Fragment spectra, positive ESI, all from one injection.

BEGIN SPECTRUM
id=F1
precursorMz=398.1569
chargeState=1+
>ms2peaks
Peak: 56.0501 / 11 C3H6N+
Peak: 60.0449 / 12 C2H6NO+
Peak: 70.0655 / 30 C4H8N+
Peak: 72.0812 / 27 C4H10N+
Peak: 74.0604 / 62 C3H8NO+
Peak: 84.0446 / 23 C4H6NO+
Peak: 84.0809 / 18 C5H10N+
Peak: 86.0967 / 38 C5H12N+
Peak: 88.0395 / 11 C3H6NO2+
Peak: 101.0712 / 19 C4H9N2O+
Peak: 110.0715 / 100 C5H8N3+
Peak: 120.0811 / 12 C8H10N+
Peak: 126.0551 / 15 C6H8NO2+
Peak: 129.0660 / 53 C5H9N2O2+
Peak: 129.1023 / 18
Peak: 136.0760 / 85 C8H10NO+
Peak: 145.0609 / 13 C5H9N2O3+
Peak: 145.0972 / 21 C6H13N2O2+
Peak: 147.0588 / 34
Peak: 156.0770 / 61 C6H10N3O2+
Peak: 165.0550 / 42 C9H9O3+
Peak: 171.0767 / 97 C7H11N2O3+
Peak: 182.0815 / 70 C9H12NO3+
Peak: 189.0873 / 87 C7H13N2O4+
Peak: 217.0825 / 98 C8H13N2O5+
Peak: 251.1035 / 14 C12H15N2O4+
Peak: 268.0785 / 30 C7H14N3O8+
Peak: 297.1078 / 17 C13H17N2O6+
END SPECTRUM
Tentatively Thr-Asp-Tyr, CC(O)C(N)C(=O)NC(CC(=O)O)C(=O)NC(Cc1ccc(O)cc1)C(=O)O or a related isomer (C17H23N3O8, [M+H]+). Likely class: Polypeptides. (p = 0.56). Eluted at 0.5 min.
Ranked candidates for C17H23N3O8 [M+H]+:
  Thr-Asp-Tyr, CC(O)C(N)C(=O)NC(CC(=O)O)C(=O)NC(Cc1ccc(O)cc1)C(=O)O: 0.56
  not listed: 0.44

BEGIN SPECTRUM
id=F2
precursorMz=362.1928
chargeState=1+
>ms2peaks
Peak: 70.0656 / 35 C4H8N+
Peak: 72.0812 / 12 C4H10N+
Peak: 74.0604 / 5 C3H8NO+
Peak: 84.0447 / 6 C4H6NO+
Peak: 84.0810 / 11 C5H10N+
Peak: 86.0967 / 100 C5H12N+
Peak: 87.0555 / 3
Peak: 87.0999 / 6
Peak: 88.0395 / 4 C3H6NO2+
Peak: 102.0552 / 11 C4H8NO2+
Peak: 110.0715 / 5 C5H8N3+
Peak: 120.0657 / 12 C4H10NO3+
Peak: 129.1024 / 17
Peak: 130.0501 / 3
Peak: 147.1131 / 4
Peak: 159.1132 / 3
Peak: 175.1195 / 4
Peak: 185.0922 / 6 C8H13N2O3+
Peak: 187.1444 / 6 C9H19N2O2+
Peak: 197.1292 / 4
Peak: 201.1239 / 3
Peak: 202.0824 / 3
Peak: 213.0873 / 13 C9H13N2O4+
Peak: 215.1395 / 31 C10H19N2O3+
Peak: 226.1189 / 3
Peak: 230.0777 / 3
Peak: 231.0983 / 12 C9H15N2O5+
Peak: 243.1343 / 16 C11H19N2O4+
END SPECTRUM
C15H28N3O7+; most likely C15H27N3O7 as [M+H]+. No structure assigned. (p = 0.88). Eluted at 0.6 min.

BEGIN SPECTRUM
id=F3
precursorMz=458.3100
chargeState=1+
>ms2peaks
Peak: 70.0655 / 100 C4H8N+
Peak: 72.0812 / 74 C4H10N+
Peak: 84.0447 / 12 C4H6NO+
Peak: 84.0810 / 34 C5H10N+
Peak: 86.0966 / 97 C5H12N+
Peak: 101.0711 / 15 C4H9N2O+
Peak: 110.0715 / 23 C5H8N3+
Peak: 115.0866 / 10 C5H11N2O+
Peak: 116.0708 / 27 C5H10NO2+
Peak: 129.1024 / 66
Peak: 130.0859 / 13 C6H12NO2+
Peak: 143.1182 / 29 C7H15N2O+
Peak: 147.1132 / 25 C6H15N2O2+
Peak: 156.0768 / 15 C6H10N3O2+
Peak: 156.1134 / 13 C7H14N3O+
Peak: 157.1338 / 10 C8H17N2O+
Peak: 158.0927 / 18 C6H12N3O2+
Peak: 171.1132 / 22 C8H15N2O2+
Peak: 175.1192 / 54 C6H15N4O2+
Peak: 183.1136 / 11 C9H15N2O2+
Peak: 185.1288 / 14 C9H17N2O2+
Peak: 185.1651 / 23 C10H21N2O+
Peak: 213.1598 / 21 C11H21N2O2+
Peak: 217.1188 / 34 C9H17N2O4+
Peak: 244.1654 / 11 C11H22N3O3+
Peak: 246.1821 / 16 C11H24N3O3+
Peak: 271.1767 / 11 C12H23N4O3+
Peak: 458.3079 / 93 C20H40N7O5+ precursor
END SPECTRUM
C20H40N7O5+; most likely C20H39N7O5 as [M+H]+. No structure assigned. This scan alone may not settle the call. (p = 0.74). Eluted at 0.5 min.

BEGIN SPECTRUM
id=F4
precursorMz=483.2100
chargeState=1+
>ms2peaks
Peak: 60.0449 / 7 C2H6NO+
Peak: 70.0655 / 42 C4H8N+
Peak: 72.0812 / 27 C4H10N+
Peak: 74.0604 / 52 C3H8NO+
Peak: 84.0445 / 26 C4H6NO+
Peak: 84.0810 / 24 C5H10N+
Peak: 86.0966 / 35 C5H12N+
Peak: 102.0551 / 15 C4H8NO2+
Peak: 110.0715 / 70 C5H8N3+
Peak: 116.0707 / 11 C5H10NO2+
Peak: 120.0811 / 100 C8H10N+
Peak: 121.0845 / 7
Peak: 129.1025 / 27
Peak: 130.0500 / 15 C5H8NO3+
Peak: 136.0761 / 52 C8H10NO+
Peak: 140.0703 / 11 C7H10NO2+
Peak: 147.0766 / 11 C5H11N2O3+
Peak: 155.0816 / 10 C7H11N2O2+
Peak: 156.0773 / 29 C6H10N3O2+
Peak: 161.0921 / 7 C6H13N2O3+
Peak: 171.0766 / 7 C7H11N2O3+
Peak: 187.1073 / 6 C8H15N2O3+
Peak: 189.0868 / 14 C7H13N2O4+
Peak: 203.1032 / 11 C8H15N2O4+
Peak: 207.0976 / 11 C7H15N2O5+
Peak: 217.0827 / 6 C8H13N2O5+
Peak: 249.1238 / 14 C13H17N2O3+
Peak: 253.1190 / 6 C12H17N2O4+
END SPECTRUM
C21H31N4O9+; most likely C21H30N4O9 as [M+H]+. No structure assigned. (p = 0.88). Eluted at 0.6 min.
Ranked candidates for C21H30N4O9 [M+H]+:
  CC(O)C(NC(=O)C(CCC(=O)O)NC(=O)C(N)Cc1ccccc1)C(=O)NC(CO)C(=O)O (in silico): 0.09
  CC(O)C(NC(=O)C(N)Cc1ccccc1)C(=O)NC(CCC(=O)O)C(=O)NC(CO)C(=O)O (in silico): 0.05
  not listed: 0.86

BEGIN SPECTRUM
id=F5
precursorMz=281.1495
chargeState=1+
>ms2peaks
Peak: 55.0548 / 4
Peak: 70.0655 / 2
Peak: 72.0812 / 65 C4H10N+
Peak: 84.0810 / 2
Peak: 86.0966 / 3
Peak: 91.0543 / 3
Peak: 119.0493 / 6 C8H7O+
Peak: 120.0810 / 16 C8H10N+
Peak: 121.0651 / 2
Peak: 136.0759 / 100 C8H10NO+
Peak: 137.0793 / 3
Peak: 165.0549 / 4 C9H9O3+
Peak: 182.0814 / 9 C9H12NO3+ loss of C5H9NO
Peak: 235.1445 / 4 C13H19N2O2+ loss of CH2O2
Peak: 281.1495 / 10 C14H21N2O4+ precursor
END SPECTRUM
Tentatively Val-Tyr, CC(C)C(N)C(=O)NC(Cc1ccc(O)cc1)C(=O)O or a related isomer (C14H20N2O4, [M+H]+). Likely class: Carboxylic acids and derivatives. (p = 0.69). Eluted at 0.5 min.
Ranked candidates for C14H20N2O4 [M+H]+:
  Val-Tyr, CC(C)C(N)C(=O)NC(Cc1ccc(O)cc1)C(=O)O: 0.22
  Tyrosyl-Valine, CC(C)C(NC(=O)C(N)Cc1ccc(O)cc1)C(=O)O: 0.05
  not listed: 0.73

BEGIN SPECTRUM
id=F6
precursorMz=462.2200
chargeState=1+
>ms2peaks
Peak: 70.0655 / 14 C4H8N+
Peak: 72.0812 / 20 C4H10N+
Peak: 74.0603 / 14 C3H8NO+
Peak: 84.0447 / 14 C4H6NO+
Peak: 84.0810 / 18 C5H10N+
Peak: 86.0966 / 100 C5H12N+
Peak: 87.0555 / 9 C3H7N2O+
Peak: 87.1000 / 7
Peak: 88.0394 / 7 C3H6NO2+
Peak: 101.0711 / 8 C4H9N2O+
Peak: 102.0553 / 12 C4H8NO2+
Peak: 110.0716 / 8 C5H8N3+
Peak: 129.1024 / 26
Peak: 130.0501 / 9 C5H8NO3+
Peak: 147.1130 / 9 C6H15N2O2+
Peak: 148.0610 / 7 C5H10NO4+
Peak: 159.0768 / 10 C6H11N2O3+
Peak: 173.1285 / 9 C8H17N2O2+
Peak: 183.1132 / 8 C9H15N2O2+
Peak: 187.1441 / 9 C9H19N2O2+
Peak: 200.1396 / 13 C9H18N3O2+
Peak: 201.0872 / 14 C8H13N2O4+
Peak: 201.1239 / 17 C9H17N2O3+
Peak: 215.1395 / 14 C10H19N2O3+
Peak: 216.0985 / 11 C8H14N3O4+
Peak: 217.0827 / 9 C8H13N2O5+
Peak: 230.0776 / 11 C8H12N3O5+
Peak: 243.1324 / 7
END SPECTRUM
Best ion formula, uncertain: C18H32N5O9+. (p = 0.72). Eluted at 0.5 min.

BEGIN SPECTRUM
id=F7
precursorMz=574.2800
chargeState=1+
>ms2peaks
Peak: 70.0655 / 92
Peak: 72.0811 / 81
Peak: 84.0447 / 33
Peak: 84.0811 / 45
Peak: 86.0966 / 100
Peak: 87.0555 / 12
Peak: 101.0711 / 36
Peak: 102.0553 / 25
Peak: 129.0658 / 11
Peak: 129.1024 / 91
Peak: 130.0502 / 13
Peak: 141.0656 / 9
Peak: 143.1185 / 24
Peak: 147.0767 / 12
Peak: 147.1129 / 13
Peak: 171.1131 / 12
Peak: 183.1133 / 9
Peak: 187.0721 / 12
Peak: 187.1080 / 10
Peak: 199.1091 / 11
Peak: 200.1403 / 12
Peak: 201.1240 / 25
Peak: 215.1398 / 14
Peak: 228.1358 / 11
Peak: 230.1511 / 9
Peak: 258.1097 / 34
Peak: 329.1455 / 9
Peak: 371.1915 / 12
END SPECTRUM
Small ions: 171.1131 C8H15N2O2+, 147.1129 C6H15N2O2+, 147.0767 C5H11N2O3+, 143.1185 C7H15N2O+, 141.0656 C6H9N2O2+, 130.0502 C5H8NO3+, 129.0658 C5H9N2O2+, 102.0553 C4H8NO2+, 101.0711 C4H9N2O+, 87.0555 C3H7N2O+, 86.0966 C5H12N+, 84.0811 C5H10N+, 84.0447 C4H6NO+, 72.0811 C4H10N+, 70.0655 C4H8N+. Possible markers: 86.0966 (leucine or isoleucine immonium), 84.0811 (lysine or pipecolate immonium), 84.0447 (glutamate or glutamine fragment). Eluted at 0.6 min.

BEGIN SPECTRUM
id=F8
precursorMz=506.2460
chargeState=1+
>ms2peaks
Peak: 60.0448 / 14 C2H6NO+
Peak: 70.0655 / 44 C4H8N+
Peak: 72.0812 / 29 C4H10N+
Peak: 74.0605 / 23 C3H8NO+
Peak: 84.0446 / 15 C4H6NO+
Peak: 84.0810 / 24 C5H10N+
Peak: 86.0967 / 100 C5H12N+
Peak: 87.0555 / 13 C3H7N2O+
Peak: 101.0712 / 10 C4H9N2O+
Peak: 102.0551 / 18 C4H8NO2+
Peak: 104.0529 / 11
Peak: 110.0713 / 21 C5H8N3+
Peak: 120.0657 / 15 C4H10NO3+
Peak: 129.1026 / 31
Peak: 143.1183 / 28 C7H15N2O+
Peak: 147.1133 / 11 C6H15N2O2+
Peak: 159.0770 / 23 C6H11N2O3+
Peak: 171.1131 / 12 C8H15N2O2+
Peak: 173.1290 / 20 C8H17N2O2+
Peak: 183.1132 / 13 C9H15N2O2+
Peak: 185.0919 / 17 C8H13N2O3+
Peak: 187.1446 / 14 C9H19N2O2+
Peak: 201.1237 / 54 C9H17N2O3+
Peak: 203.1030 / 12 C8H15N2O4+
Peak: 217.0828 / 17 C8H13N2O5+
Peak: 229.1189 / 18 C10H17N2O4+
Peak: 242.1135 / 11 C10H16N3O4+
Peak: 260.1250 / 13 C10H18N3O5+
END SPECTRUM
Best ion formula, uncertain: C20H36N5O10+. (p = 0.65). Eluted at 0.6 min.

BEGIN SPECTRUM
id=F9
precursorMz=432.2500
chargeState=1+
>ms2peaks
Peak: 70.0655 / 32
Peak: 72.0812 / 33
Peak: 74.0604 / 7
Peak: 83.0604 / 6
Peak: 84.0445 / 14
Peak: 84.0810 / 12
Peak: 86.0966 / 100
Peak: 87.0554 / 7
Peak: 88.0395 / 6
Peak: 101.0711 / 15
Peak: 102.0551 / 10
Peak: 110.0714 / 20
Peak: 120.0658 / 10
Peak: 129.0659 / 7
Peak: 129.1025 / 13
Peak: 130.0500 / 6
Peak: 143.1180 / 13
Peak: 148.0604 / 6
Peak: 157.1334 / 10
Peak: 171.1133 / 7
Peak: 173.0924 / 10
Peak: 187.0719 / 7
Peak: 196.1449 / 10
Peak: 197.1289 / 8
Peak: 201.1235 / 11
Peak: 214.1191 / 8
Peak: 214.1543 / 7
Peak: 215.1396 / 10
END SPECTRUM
Formula candidates: C23H34N3O5+, score 0.53. If right, neutral C23H33N3O5, [M+H]+. Under C23H34N3O5+: fragment formulas: 215.1396 C10H19N2O3+, 214.1191 C9H16N3O3+, 201.1235 C9H17N2O3+, 197.1289 C10H17N2O2+, 196.1449 C10H18N3O+, 187.0719 C7H11N2O4+, 173.0924 C7H13N2O3+, 171.1133 C8H15N2O2+, 157.1334 C8H17N2O+, 148.0604 C5H10NO4+, 143.1180 C7H15N2O+, 130.0500 C5H8NO3+, 129.0659 C5H9N2O2+, 120.0658 C4H10NO3+, 110.0714 C5H8N3+, 102.0551 C4H8NO2+, 101.0711 C4H9N2O+, 88.0395 C3H6NO2+, 87.0554 C3H7N2O+, 86.0966 C5H12N+, 84.0810 C5H10N+, 84.0445 C4H6NO+, 83.0604 C4H7N2+, 74.0604 C3H8NO+, 72.0812 C4H10N+, 70.0655 C4H8N+. Eluted at 0.6 min.

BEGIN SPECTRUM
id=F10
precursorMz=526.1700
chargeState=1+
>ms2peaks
Peak: 60.0448 / 6 C2H6NO+
Peak: 70.0655 / 29 C4H8N+
Peak: 72.0812 / 5 C4H10N+
Peak: 74.0603 / 5 C3H8NO+
Peak: 84.0447 / 16 C4H6NO+
Peak: 84.0810 / 6 C5H10N+
Peak: 86.0968 / 13 C5H12N+
Peak: 102.0554 / 23 C4H8NO2+
Peak: 110.0715 / 70 C5H8N3+
Peak: 113.0711 / 100 C5H9N2O+
Peak: 120.0809 / 13 C8H10N+
Peak: 122.0273 / 21
Peak: 126.0553 / 6 C6H8NO2+
Peak: 129.1024 / 14
Peak: 136.0762 / 11 C8H10NO+
Peak: 156.0768 / 5 C6H10N3O2+
Peak: 161.0747 / 45
Peak: 171.0769 / 6 C7H11N2O3+
Peak: 187.1083 / 4 C8H15N2O3+
Peak: 189.0697 / 32 C15H9+
Peak: 189.0854 / 4
Peak: 199.0714 / 11 C8H11N2O4+
Peak: 216.0994 / 4 C8H19KNO3+
Peak: 217.0824 / 10 C8H13N2O5+
Peak: 230.1154 / 4 C9H21KNO3+
Peak: 267.1092 / 4 C11H15N4O4+
Peak: 318.1119 / 5
Peak: 320.0916 / 5
END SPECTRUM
Best ion formula, uncertain: C23H29KN5O7+. Another ion of the same compound would help confirm this. (p = 0.67). Eluted at 0.6 min.

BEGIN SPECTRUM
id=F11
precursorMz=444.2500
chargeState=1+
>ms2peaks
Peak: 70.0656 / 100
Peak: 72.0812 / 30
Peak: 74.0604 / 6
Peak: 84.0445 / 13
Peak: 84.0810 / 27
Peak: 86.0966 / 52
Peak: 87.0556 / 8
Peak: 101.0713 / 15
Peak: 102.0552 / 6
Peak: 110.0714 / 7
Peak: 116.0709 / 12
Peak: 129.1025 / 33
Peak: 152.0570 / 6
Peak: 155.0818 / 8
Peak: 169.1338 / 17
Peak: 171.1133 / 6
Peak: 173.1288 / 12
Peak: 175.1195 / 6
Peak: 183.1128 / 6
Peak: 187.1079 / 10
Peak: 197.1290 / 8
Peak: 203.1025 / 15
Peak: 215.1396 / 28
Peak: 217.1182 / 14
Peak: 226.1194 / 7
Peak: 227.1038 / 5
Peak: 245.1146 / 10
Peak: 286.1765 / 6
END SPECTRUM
Formula candidates: C24H34N3O5+, score 0.70. If right, neutral C24H33N3O5, [M+H]+. Under C24H34N3O5+: assigned ions: 286.1765 C13H24N3O4+, 245.1146 C10H17N2O5+, 227.1038 C10H15N2O4+, 226.1194 C10H16N3O3+, 217.1182 C9H17N2O4+, 215.1396 C10H19N2O3+, 203.1025 C8H15N2O4+, 197.1290 C10H17N2O2+, 187.1079 C8H15N2O3+, 183.1128 C9H15N2O2+, 173.1288 C8H17N2O2+, 171.1133 C8H15N2O2+, 169.1338 C9H17N2O+, 155.0818 C7H11N2O2+, 116.0709 C5H10NO2+, 110.0714 C5H8N3+, 102.0552 C4H8NO2+, 101.0713 C4H9N2O+, 87.0556 C3H7N2O+, 86.0966 C5H12N+, 84.0810 C5H10N+, 84.0445 C4H6NO+, 74.0604 C3H8NO+, 72.0812 C4H10N+, 70.0656 C4H8N+. Eluted at 0.6 min.

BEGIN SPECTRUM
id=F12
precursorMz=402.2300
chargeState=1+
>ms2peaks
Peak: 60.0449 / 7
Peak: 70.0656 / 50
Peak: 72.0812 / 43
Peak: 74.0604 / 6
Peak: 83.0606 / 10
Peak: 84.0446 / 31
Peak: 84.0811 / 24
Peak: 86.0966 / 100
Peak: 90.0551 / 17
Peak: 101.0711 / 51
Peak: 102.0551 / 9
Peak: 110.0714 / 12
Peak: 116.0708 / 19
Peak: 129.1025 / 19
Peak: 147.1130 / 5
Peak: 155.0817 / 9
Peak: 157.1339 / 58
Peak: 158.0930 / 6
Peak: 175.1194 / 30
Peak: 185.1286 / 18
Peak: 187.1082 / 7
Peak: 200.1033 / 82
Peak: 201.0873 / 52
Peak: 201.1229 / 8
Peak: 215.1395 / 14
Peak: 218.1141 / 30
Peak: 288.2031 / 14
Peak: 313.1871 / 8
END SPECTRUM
Small ions: 157.1339 C8H17N2O+, 155.0817 C7H11N2O2+, 147.1130 C6H15N2O2+, 116.0708 C5H10NO2+, 110.0714 C5H8N3+, 102.0551 C4H8NO2+, 101.0711 C4H9N2O+, 90.0551 C3H8NO2+, 86.0966 C5H12N+, 84.0811 C5H10N+, 84.0446 C4H6NO+, 83.0606 C4H7N2+, 74.0604 C3H8NO+, 72.0812 C4H10N+, 70.0656 C4H8N+, 60.0449 C2H6NO+. Possible markers: 86.0966 (leucine or isoleucine immonium), 84.0811 (lysine or pipecolate immonium), 84.0446 (glutamate or glutamine fragment). Eluted at 0.6 min.

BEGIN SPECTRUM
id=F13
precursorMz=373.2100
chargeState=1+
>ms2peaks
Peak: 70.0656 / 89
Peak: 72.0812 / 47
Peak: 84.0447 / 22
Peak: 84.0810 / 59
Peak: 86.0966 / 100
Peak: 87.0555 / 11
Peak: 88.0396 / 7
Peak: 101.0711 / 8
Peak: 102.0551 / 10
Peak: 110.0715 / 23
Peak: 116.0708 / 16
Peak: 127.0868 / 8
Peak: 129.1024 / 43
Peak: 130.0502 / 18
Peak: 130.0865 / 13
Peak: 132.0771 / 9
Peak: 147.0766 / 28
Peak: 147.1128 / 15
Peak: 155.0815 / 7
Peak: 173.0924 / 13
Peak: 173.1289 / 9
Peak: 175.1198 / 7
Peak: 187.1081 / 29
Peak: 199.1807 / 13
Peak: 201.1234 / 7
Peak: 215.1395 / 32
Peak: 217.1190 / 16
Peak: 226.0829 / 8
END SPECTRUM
Small ions: 173.1289 C8H17N2O2+, 173.0924 C7H13N2O3+, 147.1128 C6H15N2O2+, 147.0766 C5H11N2O3+, 130.0865 C6H12NO2+, 130.0502 C5H8NO3+, 127.0868 C6H11N2O+, 116.0708 C5H10NO2+, 110.0715 C5H8N3+, 102.0551 C4H8NO2+, 101.0711 C4H9N2O+, 88.0396 C3H6NO2+, 87.0555 C3H7N2O+, 86.0966 C5H12N+, 84.0810 C5H10N+, 84.0447 C4H6NO+, 72.0812 C4H10N+, 70.0656 C4H8N+. Possible markers: 110.0715 (histidine immonium), 86.0966 (leucine or isoleucine immonium), 84.0810 (lysine or pipecolate immonium). Eluted at 0.6 min.

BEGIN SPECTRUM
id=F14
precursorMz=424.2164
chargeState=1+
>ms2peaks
Peak: 70.0656 / 44 C4H8N+
Peak: 72.0812 / 24 C4H10N+
Peak: 74.0604 / 8 C3H8NO+
Peak: 84.0446 / 17 C4H6NO+
Peak: 84.0810 / 40 C5H10N+
Peak: 86.0967 / 38 C5H12N+
Peak: 102.0551 / 11 C4H8NO2+
Peak: 110.0714 / 50 C5H8N3+
Peak: 120.0810 / 50 C8H10N+
Peak: 127.0867 / 7 C6H11N2O+
Peak: 129.1026 / 30
Peak: 130.0500 / 15 C5H8NO3+
Peak: 136.0760 / 26 C8H10NO+
Peak: 147.0769 / 23 C5H11N2O3+
Peak: 147.1126 / 7 C6H15N2O2+
Peak: 151.0478 / 8 C5H8N2NaO2+
Peak: 152.0323 / 7 C5H7NNaO3+
Peak: 156.0769 / 18 C6H10N3O2+
Peak: 165.1024 / 8 C9H13N2O+
Peak: 169.0586 / 13 C5H10N2NaO3+
Peak: 195.0877 / 11 C8H11N4O2+
Peak: 249.1596 / 6 C14H21N2O2+
Peak: 307.1742 / 9 C13H24N4NaO3+
Peak: 308.1599 / 7
Peak: 335.1694 / 7 C14H24N4NaO4+ loss of C3H7NO2
Peak: 336.1539 / 8 C14H23N3NaO5+ loss of C3H8N2O
Peak: 353.1808 / 61 C14H26N4NaO5+ loss of C3H5NO
Peak: 424.2179 / 100 C17H31N5NaO6+ precursor
END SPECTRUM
C17H31N5NaO6+; most likely C17H31N5O6 as [M+Na]+. No structure assigned. Likely class: Polypeptides. This scan alone may not settle the call. (p = 0.91). Eluted at 0.6 min.
Ranked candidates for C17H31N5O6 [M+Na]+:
  CCC(C)C(NC(=O)C(C)NC(=O)C(N)CCC(N)=O)C(=O)NC(C)C(=O)O (in silico): 0.12
  CC(C)CC(NC(=O)C(C)NC(=O)C(N)CCC(N)=O)C(=O)NC(C)C(=O)O (in silico): 0.04
  not listed: 0.84

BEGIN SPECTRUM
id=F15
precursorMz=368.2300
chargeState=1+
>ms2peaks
Peak: 70.0655 / 33 C4H8N+
Peak: 72.0812 / 17 C4H10N+
Peak: 74.0602 / 4 C3H8NO+
Peak: 84.0446 / 10 C4H6NO+
Peak: 84.0810 / 17 C5H10N+
Peak: 86.0966 / 38 C5H12N+
Peak: 110.0715 / 100 C5H8N3+
Peak: 111.0747 / 4
Peak: 120.0810 / 22 C8H10N+
Peak: 129.1028 / 10
Peak: 136.0760 / 19 C8H10NO+
Peak: 138.0664 / 7 C6H8N3O+
Peak: 141.0662 / 7 C6H9N2O2+
Peak: 156.0771 / 58 C6H10N3O2+
Peak: 159.0769 / 6 C6H11N2O3+
Peak: 164.1186 / 5 C9H14N3+
Peak: 165.0552 / 5 C9H9O3+
Peak: 175.1196 / 6 C6H15N4O2+
Peak: 178.1342 / 12 C10H16N3+
Peak: 182.0816 / 8 C9H12NO3+
Peak: 185.1653 / 4 C10H21N2O+
Peak: 209.1402 / 21 C10H17N4O+
Peak: 223.1557 / 33 C11H19N4O+
Peak: 224.1590 / 4
Peak: 237.1349 / 14 C11H17N4O2+
Peak: 251.1506 / 21 C12H19N4O2+
Peak: 255.1449 / 6 C11H19N4O3+
Peak: 368.2312 / 11 C17H30N5O4+ precursor
END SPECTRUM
Tentatively CC(C)CC(N)C(=O)NC(Cc1cnc[nH]1)C(=O)NC(C(=O)O)C(C)C or a related isomer (C17H29N5O4, [M+H]+). (p = 0.51). Eluted at 0.5 min.

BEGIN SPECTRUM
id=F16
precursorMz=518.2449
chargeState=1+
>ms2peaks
Peak: 60.0450 / 16 C2H6NO+
Peak: 70.0655 / 39 C4H8N+
Peak: 72.0812 / 55 C4H10N+
Peak: 74.0603 / 11 C3H8NO+
Peak: 84.0446 / 35 C4H6NO+
Peak: 84.0810 / 86 C5H10N+
Peak: 86.0967 / 100 C5H12N+
Peak: 87.0555 / 17 C3H7N2O+
Peak: 101.0711 / 15 C4H9N2O+
Peak: 102.0552 / 37 C4H8NO2+
Peak: 105.0661 / 13 C3H9N2O2+
Peak: 129.0661 / 23 C5H9N2O2+
Peak: 129.1024 / 69
Peak: 130.0502 / 14 C5H8NO3+
Peak: 130.0866 / 12 C6H12NO2+
Peak: 147.0768 / 11 C5H11N2O3+
Peak: 148.0610 / 18 C5H10NO4+
Peak: 159.1133 / 46 C7H15N2O2+
Peak: 173.0918 / 11 C7H13N2O3+
Peak: 196.1450 / 21 C10H18N3O+
Peak: 197.1288 / 31 C10H17N2O2+
Peak: 201.0869 / 12 C8H13N2O4+
Peak: 214.1548 / 13 C10H20N3O2+
Peak: 216.0983 / 13 C8H14N3O4+
Peak: 225.1230 / 11 C11H17N2O3+
Peak: 240.1345 / 17 C11H18N3O3+
Peak: 241.0808 / 12
Peak: 259.0927 / 19 C10H15N2O6+
END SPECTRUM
Best ion formula, uncertain: C21H36N5O10+. (p = 0.53). Eluted at 0.6 min.

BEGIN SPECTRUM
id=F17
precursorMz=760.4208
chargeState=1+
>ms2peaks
Peak: 70.0655 / 26 C4H8N+
Peak: 84.0445 / 38 C4H6NO+
Peak: 84.0810 / 59 C5H10N+
Peak: 86.0964 / 41 C5H12N+
Peak: 101.0711 / 51 C4H9N2O+
Peak: 102.0549 / 20 C4H8NO2+
Peak: 127.0868 / 10 C6H11N2O+
Peak: 129.0662 / 37 C5H9N2O2+
Peak: 129.1024 / 65
Peak: 130.0865 / 35 C6H12NO2+
Peak: 145.0973 / 33 C6H13N2O2+
Peak: 147.0766 / 24 C5H11N2O3+
Peak: 147.1128 / 48 C6H15N2O2+
Peak: 155.0818 / 100 C7H11N2O2+
Peak: 173.0922 / 80 C7H13N2O3+
Peak: 181.0978 / 22 C9H13N2O2+
Peak: 196.1447 / 21 C10H18N3O+
Peak: 197.1287 / 8 C10H17N2O2+
Peak: 201.0870 / 85 C8H13N2O4+
Peak: 212.1041 / 8 C9H14N3O3+
Peak: 213.1242 / 12 C10H17N2O3+
Peak: 214.1555 / 9 C10H20N3O2+
Peak: 226.1190 / 77 C10H16N3O3+
Peak: 240.0986 / 33
Peak: 258.1085 / 29 C10H16N3O5+
Peak: 329.1460 / 10
Peak: 370.2447 / 8
Peak: 760.4153 / 26 C32H58N9O12+ precursor
END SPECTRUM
C32H58N9O12+; most likely C32H57N9O12 as [M+H]+. No structure assigned. Likely class: Carboxylic acids and derivatives. (p = 0.83). Eluted at 0.5 min.

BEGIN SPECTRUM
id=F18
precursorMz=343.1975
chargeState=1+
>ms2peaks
Peak: 70.0655 / 100 C4H8N+
Peak: 72.0811 / 13 C4H10N+
Peak: 74.0604 / 5 C3H8NO+
Peak: 83.0606 / 4
Peak: 84.0446 / 6 C4H6NO+
Peak: 84.0810 / 20 C5H10N+
Peak: 86.0966 / 39 C5H12N+
Peak: 101.0711 / 4 C4H9N2O+
Peak: 102.0551 / 4 C4H8NO2+
Peak: 110.0715 / 50 C5H8N3+
Peak: 111.0749 / 5
Peak: 115.0867 / 5 C5H11N2O+
Peak: 116.0708 / 16 C5H10NO2+
Peak: 129.1024 / 15
Peak: 141.1022 / 4 C7H13N2O+
Peak: 156.0770 / 6 C6H10N3O2+
Peak: 183.1134 / 7 C9H15N2O2+
Peak: 183.1492 / 8 C10H19N2O+
Peak: 196.0606 / 4 C9H10NO4+
Peak: 199.1079 / 7 C9H15N2O3+
Peak: 213.0872 / 7 C9H13N2O4+
Peak: 215.1396 / 15 C10H19N2O3+
Peak: 226.1192 / 8 C10H16N3O3+
Peak: 227.1030 / 6 C10H15N2O4+
Peak: 228.1345 / 11 C10H18N3O3+
Peak: 229.1184 / 5 C10H17N2O4+
Peak: 230.1134 / 4 C9H16N3O4+
Peak: 343.2011 / 6 C15H27N4O5+ precursor
END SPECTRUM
Tentatively Leu-Asn-Pro, CC(C)CC(N)C(=O)NC(CC(N)=O)C(=O)N1CCCC1C(=O)O or a related isomer (C15H26N4O5, [M+H]+). (p = 0.52). Eluted at 0.6 min.
Ranked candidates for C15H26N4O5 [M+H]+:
  Leu-Asn-Pro, CC(C)CC(N)C(=O)NC(CC(N)=O)C(=O)N1CCCC1C(=O)O: 0.38
  Ile-Asn-Pro, CCC(C)C(N)C(=O)NC(CC(N)=O)C(=O)N1CCCC1C(=O)O: 0.07
  not listed: 0.55

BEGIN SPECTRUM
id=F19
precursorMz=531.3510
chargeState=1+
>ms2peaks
Peak: 70.0655 / 51 C4H8N+
Peak: 72.0812 / 32 C4H10N+
Peak: 74.0603 / 7 C3H8NO+
Peak: 84.0810 / 100 C5H10N+
Peak: 86.0966 / 50 C5H12N+
Peak: 101.0710 / 10 C4H9N2O+
Peak: 101.1075 / 11 C5H13N2+
Peak: 110.0715 / 6 C5H8N3+
Peak: 112.0506 / 33 C4H6N3O+
Peak: 126.0913 / 11 C7H12NO+
Peak: 129.1024 / 88
Peak: 143.1181 / 6 C7H15N2O+
Peak: 147.0769 / 9 C5H11N2O3+
Peak: 155.0816 / 6 C7H11N2O2+
Peak: 157.1331 / 7 C8H17N2O+
Peak: 169.0969 / 7 C8H13N2O2+
Peak: 183.1495 / 10 C10H19N2O+
Peak: 185.1292 / 7 C9H17N2O2+
Peak: 187.1080 / 10 C8H15N2O3+
Peak: 187.1447 / 8 C9H19N2O2+
Peak: 191.1029 / 15 C7H15N2O4+
Peak: 197.1650 / 15 C11H21N2O+
Peak: 210.1611 / 7 C11H20N3O+
Peak: 215.1393 / 15 C10H19N2O3+
Peak: 228.1710 / 8 C11H22N3O2+
Peak: 323.2442 / 6
Peak: 341.2541 / 9 C17H33N4O3+
Peak: 531.3565 / 19 C24H47N6O7+ precursor
END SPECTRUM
C24H47N6O7+; most likely C24H46N6O7 as [M+H]+. No structure assigned. Likely class: Carboxylic acids and derivatives. (p = 0.80). Eluted at 0.6 min.

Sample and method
Organism: Mus musculus
Mass spectrometer: Q Exactive
Extract: methanol-water (1:1)
Method: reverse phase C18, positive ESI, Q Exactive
Title: ABX 3D Mouse Plates 1-16
